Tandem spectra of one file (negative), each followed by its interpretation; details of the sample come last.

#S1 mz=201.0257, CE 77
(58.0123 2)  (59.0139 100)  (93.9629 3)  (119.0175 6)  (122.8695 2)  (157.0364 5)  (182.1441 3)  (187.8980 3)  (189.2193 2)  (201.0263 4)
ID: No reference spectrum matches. Ranked ion formulas (unconfirmed): C5H13O4S2-, score 0.21. It comes off at 9.4 min.

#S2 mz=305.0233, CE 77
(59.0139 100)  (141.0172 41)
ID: Reads as salt cluster ion (C8H12O8Na3-). This scan alone may not settle the call. It comes off at 9.4 min.

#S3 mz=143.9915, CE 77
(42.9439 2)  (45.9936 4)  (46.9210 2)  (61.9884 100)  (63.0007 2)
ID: Reads as salt cluster ion (C2H3NO5Na-). This scan alone may not settle the call. It comes off at 9.4 min.

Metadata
MS platform: Thermo Orbitrap Exploris 240
Preparation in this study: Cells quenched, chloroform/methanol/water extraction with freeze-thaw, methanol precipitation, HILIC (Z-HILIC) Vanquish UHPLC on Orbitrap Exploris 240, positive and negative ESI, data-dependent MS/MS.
Run type: pooled QC
This injection: material: Bacterial cells
Project: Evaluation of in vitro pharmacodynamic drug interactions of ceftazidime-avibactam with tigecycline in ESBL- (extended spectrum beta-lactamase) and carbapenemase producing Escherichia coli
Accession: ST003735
